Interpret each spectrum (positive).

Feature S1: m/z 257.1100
69.0339: 4 [C4H5O+]
70.0653: 8 [C4H8N+]
72.0809: 3 [C4H10N+]
81.0333: 3 [C5H5O+]
84.0443: 3 [C4H6NO+]
84.0808: 13 [C5H10N+]
95.0600: 4 [C5H7N2+]
96.0441: 3 [C5H6NO+]
97.0281: 4 [C5H5O2+]
101.0594: 4 [C5H9O2+]
110.0712: 4
114.0546: 3 [C5H8NO2+]
121.0281: 3 [C7H5O2+]
123.0551: 18 [C6H7N2O+]
126.0549: 5 [C6H8NO2+]
128.0702: 3 [C6H10NO2+]
130.0862: 3 [C6H12NO2+]
138.0545: 5 [C7H8NO2+]
139.0499: 5 [C6H7N2O2+]
140.0533: 3
141.0655: 21 [C6H9N2O2+]
152.0701: 4 [C8H10NO2+]
155.0812: 3 [C7H11N2O2+]
196.0718: 5 [C10H12O4+•]
210.1233: 3
238.1063: 4
239.1019: 22 [C11H15N2O4+ (H2O lost)]
257.1127: 100 [C11H17N2O5+ (precursor)]
Annotation: Best ion formula, uncertain: C11H17N2O5+. RT 0.3 min.

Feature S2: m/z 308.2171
70.0653: 17 [C4H8N+]
72.0810: 30 [C4H10N+]
81.0335: 16 [C5H5O+]
84.0808: 100 [C5H10N+]
96.0442: 9 [C5H6NO+]
98.0961: 12 [C6H12N+]
102.0915: 8 [C5H12NO+]
110.0597: 9 [C6H8NO+]
111.0438: 11 [C6H7O2+]
112.1119: 51 [C7H14N+]
122.0235: 8 [C6H4NO2+]
128.0704: 53 [C6H10NO2+]
129.1383: 41 [C7H17N2+]
130.0861: 36 [C6H12NO2+]
146.1650: 9 [C7H20N3+]
147.1122: 10 [C6H15N2O2+]
158.0812: 11 [C7H12NO3+]
185.1281: 18
198.1126: 8 [C10H16NO3+]
216.1229: 29 [C10H18NO4+ (C3H12N2O lost)]
225.1230: 56
234.1324: 14 [C10H20NO5+ (C3H10N2 lost)]
237.0867: 24
272.1951: 13 [C13H26N3O3+ (2 H2O lost)]
273.1440: 24
290.1221: 18
291.1544: 14
308.2173: 63 [C13H30N3O5+ (precursor)]
Annotation: C13H30N3O5+; most likely C13H29N3O5 as [M+H]+. No structure assigned. A better scan would help confirm this. RT 0.3 min.

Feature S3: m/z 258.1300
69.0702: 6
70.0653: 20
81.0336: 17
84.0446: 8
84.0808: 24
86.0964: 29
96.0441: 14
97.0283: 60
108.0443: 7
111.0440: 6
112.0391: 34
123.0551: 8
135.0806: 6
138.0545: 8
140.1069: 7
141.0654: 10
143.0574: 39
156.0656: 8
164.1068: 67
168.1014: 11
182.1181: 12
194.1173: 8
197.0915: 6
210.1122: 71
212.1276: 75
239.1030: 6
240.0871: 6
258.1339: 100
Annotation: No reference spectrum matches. No confident formula. Fragments with one fitting formula: 86.0964 C5H12N+, 84.0808 C5H10N+, 70.0653 C4H8N+, 69.0702 C5H9+. RT 0.4 min.

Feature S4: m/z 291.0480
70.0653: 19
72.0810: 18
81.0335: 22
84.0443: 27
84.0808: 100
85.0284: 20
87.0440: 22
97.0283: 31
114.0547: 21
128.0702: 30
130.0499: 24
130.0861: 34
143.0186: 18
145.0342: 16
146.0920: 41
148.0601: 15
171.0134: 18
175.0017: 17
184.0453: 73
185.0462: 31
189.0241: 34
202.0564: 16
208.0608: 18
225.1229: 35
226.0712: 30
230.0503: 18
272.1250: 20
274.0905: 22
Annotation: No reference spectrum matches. No confident formula. Fragments with one fitting formula: 130.0861 C6H12NO2+, 130.0499 C5H8NO3+, 114.0547 C5H8NO2+, 97.0283 C5H5O2+, 87.0440 C4H7O2+, 85.0284 C4H5O2+, 84.0808 C5H10N+, 84.0443 C4H6NO+, 81.0335 C5H5O+, 72.0810 C4H10N+, 70.0653 C4H8N+. RT 0.3 min.

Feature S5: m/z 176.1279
55.0547: 14 [C4H7+]
58.0655: 13 [C3H8N+]
60.0560: 7
70.0653: 23 [C4H8N+]
72.0810: 5 [C4H10N+]
76.0758: 17 [C3H10NO+]
82.0651: 4 [C5H8N+ (C3H10O3 lost)]
83.0492: 8 [C5H7O+ (C3H11NO2 lost)]
84.0444: 5 [C4H6NO+ (C4H12O2 lost)]
84.0808: 5 [C5H10N+ (C3H8O3 lost)]
86.0600: 10 [C4H8NO+ (C4H10O2 lost)]
87.0440: 14 [C4H7O2+ (C4H11NO lost)]
90.0549: 4 [C3H8NO2+ (C5H10O lost)]
98.0599: 18 [C5H8NO+ (C3H10O2 lost)]
101.0596: 41 [C5H9O2+ (C3H9NO lost)]
112.0756: 12 [C6H10NO+ (C2H8O2 lost)]
112.1119: 17 [C7H14N+ (CH2O2 + H2O lost)]
113.0708: 8
115.0865: 3
116.0704: 23 [C5H10NO2+ (C3H8O lost)]
140.0703: 7
140.1068: 49 [C8H14NO+ (2 H2O lost)]
149.0117: 4
158.0811: 20
158.1173: 16 [C8H16NO2+ (H2O lost)]
159.0756: 8
171.0248: 6
176.1279: 100 [C8H18NO3+ (precursor)]
Annotation: Tentatively 5-(2-hydroxypropylamino)pentanoic acid, CC(O)CNCCCCC(=O)O (C8H17NO3, [M+H]+). RT 0.3 min.
Possible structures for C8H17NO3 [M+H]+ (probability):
- 5-(2-hydroxypropylamino)pentanoic acid, CC(O)CNCCCCC(=O)O, p=61%
- 5-(3-hydroxypropylamino)pentanoic acid, O=C(O)CCCCNCCCO, p=9%
- none of these, p=30%

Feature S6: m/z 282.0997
61.0109: 13 [C2H5S+]
81.0335: 40 [C5H5O+]
84.0808: 40 [C5H10N+]
88.0392: 34 [C3H6NO2+]
104.0527: 37 [C4H10NS+]
108.0442: 16 [C6H6NO+]
114.0548: 18 [C5H8NO2+]
122.0599: 13 [C7H8NO+]
130.0862: 16 [C6H12NO2+]
131.0575: 13
132.0652: 14 [C5H10NO3+]
133.0316: 67 [C5H9O2S+]
134.0600: 20 [C8H8NO+]
144.1019: 14 [C7H14NO2+]
150.0582: 23 [C5H12NO2S+]
150.0770: 36
152.0704: 14 [C8H10NO2+]
154.0499: 14 [C7H8NO3+]
166.0724: 17
170.0804: 15 [C8H12NO3+]
182.0633: 35 [C9H12NOS+]
190.0713: 22 [C7H12NO5+ (C3H8OS lost)]
200.0734: 48 [C9H14NO2S+ (CH6O4 lost)]
218.0842: 35 [C9H16NO3S+ (CH2O2 + H2O lost)]
228.0866: 18 [C10H14NO5+ (H6OS lost)]
246.0789: 100 [C10H16NO4S+ (2 H2O lost)]
246.0980: 33
264.0867: 48
Annotation: Best ion formula, uncertain: C10H20NO6S+. RT 0.4 min.

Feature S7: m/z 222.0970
55.0546: 29 [C4H7+]
58.0656: 15 [C3H8N+]
60.0448: 15 [C2H6NO+]
70.0654: 16 [C4H8N+]
72.0809: 32 [C4H10N+]
74.0602: 14 [C3H8NO+]
83.0491: 16 [C5H7O+]
84.0444: 51 [C4H6NO+]
84.0808: 16 [C5H10N+]
96.0443: 19 [C5H6NO+]
98.0601: 19 [C5H8NO+]
101.0596: 62 [C5H9O2+]
102.0548: 14 [C4H8NO2+]
123.0551: 75
126.0547: 82 [C6H8NO2+ (C2H8O4 lost)]
138.0548: 100 [C7H8NO2+ (CH8O4 lost)]
144.0654: 47 [C6H10NO3+ (C2H6O3 lost)]
152.0303: 14
168.0652: 18 [C8H10NO3+ (3 H2O lost)]
176.0707: 30
186.0759: 44 [C8H12NO4+ (2 H2O lost)]
186.1124: 14
189.0352: 19
195.0366: 16
204.0867: 34 [C8H14NO5+ (H2O lost)]
204.1226: 15
212.0329: 16
222.0969: 28 [C8H16NO6+ (precursor)]
Annotation: [M+H]+ of C8H15NO6; a weak lead is N-acetylglucosamine, CC(=O)NC1C(O)OC(CO)C(O)C1O or something close to it. Class: Organooxygen compounds. RT 0.3 min.
Possible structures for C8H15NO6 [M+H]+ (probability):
- N-Acetyl-D-Mannosamine, CC(=O)NC(C=O)C(O)C(O)C(O)CO, p=11%
- N-acetylglucosamine, CC(=O)NC1C(O)OC(CO)C(O)C1O, p=10%
- CN(C=O)C1C(O)OC(CO)C(O)C1O, p=7%
- none of these, p=72%

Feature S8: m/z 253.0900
136.0616: 21
137.0456: 100 [C5H5N4O+]
253.0937: 24 [C10H13N4O4+ (precursor)]
Annotation: C10H13N4O4+; most likely C10H12N4O4 as [M+H]+. No structure assigned. RT 0.4 min.
Possible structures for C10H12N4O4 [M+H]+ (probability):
- Deoxyinosine, O=c1[nH]cnc2c1ncn2C1CC(O)C(CO)O1, p=20%
- O=c1[nH]cnc2c1ncn2C1OC(CO)CC1O, p=3%
- none of these, p=77%

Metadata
Sample origin: Mus musculus
Instrument: Q Exactive
Study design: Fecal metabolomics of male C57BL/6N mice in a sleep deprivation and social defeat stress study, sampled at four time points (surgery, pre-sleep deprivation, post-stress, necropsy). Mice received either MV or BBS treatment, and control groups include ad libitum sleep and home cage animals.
Treatment: BBS (control)
Method: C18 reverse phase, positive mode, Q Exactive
Sleep: ad libitum
Strain: C57BL/6N
Latitude and longitude as deposited: 42.06 N, 87.67 W
Extract: methanol-water (1:1)
Time: surgery
Material: stool
Data set: ONR Primary - Stool
